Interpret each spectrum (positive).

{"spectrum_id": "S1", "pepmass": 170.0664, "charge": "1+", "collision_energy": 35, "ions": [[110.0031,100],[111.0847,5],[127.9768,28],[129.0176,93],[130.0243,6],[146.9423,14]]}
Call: Probably not a sample metabolite as such: magnesium adduct ion, MgC7H11N2Na+. A better scan would help confirm this. tR 294 s.

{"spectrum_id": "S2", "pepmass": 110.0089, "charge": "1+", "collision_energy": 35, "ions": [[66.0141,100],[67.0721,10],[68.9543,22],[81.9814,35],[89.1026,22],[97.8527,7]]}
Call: Likely inorganic or metal-containing ion. A better scan would help confirm this. tR 290 s.

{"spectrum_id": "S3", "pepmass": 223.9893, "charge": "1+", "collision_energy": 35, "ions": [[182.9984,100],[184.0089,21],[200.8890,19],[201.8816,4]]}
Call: Likely inorganic or metal-containing ion. A better scan would help confirm this. tR 294 s.

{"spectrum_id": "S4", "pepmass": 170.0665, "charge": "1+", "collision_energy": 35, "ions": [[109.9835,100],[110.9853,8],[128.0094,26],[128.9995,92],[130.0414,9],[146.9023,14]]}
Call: Probably not a sample metabolite as such: magnesium adduct ion, MgC7H11N2Na+. A better scan would help confirm this. tR 296 s.

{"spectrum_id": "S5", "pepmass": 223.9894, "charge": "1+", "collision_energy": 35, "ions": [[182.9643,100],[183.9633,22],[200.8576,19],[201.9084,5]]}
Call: Likely inorganic or metal-containing ion. tR 295 s.

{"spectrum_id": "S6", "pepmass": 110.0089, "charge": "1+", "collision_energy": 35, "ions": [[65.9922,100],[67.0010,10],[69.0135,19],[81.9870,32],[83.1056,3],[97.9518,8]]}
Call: Likely inorganic or metal-containing ion. A better scan would help confirm this. tR 292 s.

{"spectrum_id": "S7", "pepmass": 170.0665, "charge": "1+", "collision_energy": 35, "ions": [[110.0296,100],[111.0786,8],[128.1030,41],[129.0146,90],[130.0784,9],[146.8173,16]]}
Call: Probably not a sample metabolite as such: magnesium adduct ion, MgC7H11N2Na+. A better scan would help confirm this. tR 295 s.

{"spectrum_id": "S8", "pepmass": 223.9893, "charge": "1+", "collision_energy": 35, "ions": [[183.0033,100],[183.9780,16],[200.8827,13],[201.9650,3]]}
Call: Likely inorganic or metal-containing ion. A better scan would help confirm this. tR 289 s.

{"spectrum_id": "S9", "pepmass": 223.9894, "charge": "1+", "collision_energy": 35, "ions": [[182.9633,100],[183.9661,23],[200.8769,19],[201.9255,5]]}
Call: Likely inorganic or metal-containing ion. tR 292 s.

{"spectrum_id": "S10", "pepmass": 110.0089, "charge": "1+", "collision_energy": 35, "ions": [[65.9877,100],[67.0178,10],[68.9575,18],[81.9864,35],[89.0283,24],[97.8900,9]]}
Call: Likely inorganic or metal-containing ion. tR 295 s.

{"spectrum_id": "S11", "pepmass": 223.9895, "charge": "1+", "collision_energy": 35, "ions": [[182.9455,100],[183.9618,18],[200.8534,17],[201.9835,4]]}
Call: Likely inorganic or metal-containing ion. tR 291 s.

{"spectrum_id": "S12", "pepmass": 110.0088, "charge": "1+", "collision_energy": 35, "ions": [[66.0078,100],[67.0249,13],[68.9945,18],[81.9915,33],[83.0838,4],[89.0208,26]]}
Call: Likely inorganic or metal-containing ion. A better scan would help confirm this. tR 293 s.

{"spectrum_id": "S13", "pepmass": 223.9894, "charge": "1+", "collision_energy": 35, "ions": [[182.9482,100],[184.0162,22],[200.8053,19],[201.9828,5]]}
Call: Likely inorganic or metal-containing ion. tR 297 s.

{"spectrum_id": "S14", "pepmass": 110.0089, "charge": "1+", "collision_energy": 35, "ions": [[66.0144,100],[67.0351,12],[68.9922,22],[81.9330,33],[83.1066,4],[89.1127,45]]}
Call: Likely inorganic or metal-containing ion. A better scan would help confirm this. tR 296 s.

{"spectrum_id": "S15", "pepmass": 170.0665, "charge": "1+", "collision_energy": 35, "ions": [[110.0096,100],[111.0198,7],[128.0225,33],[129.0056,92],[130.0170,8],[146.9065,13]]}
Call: Probably not a sample metabolite as such: magnesium adduct ion, MgC7H11N2Na+. A better scan would help confirm this. tR 291 s.

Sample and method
Listed for the study as a whole: Jatropha curcas, blank sample
MS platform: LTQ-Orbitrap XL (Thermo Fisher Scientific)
Run details: dev stage: stage 2; tissue: fruit; organism: Jatropha curcas
Study: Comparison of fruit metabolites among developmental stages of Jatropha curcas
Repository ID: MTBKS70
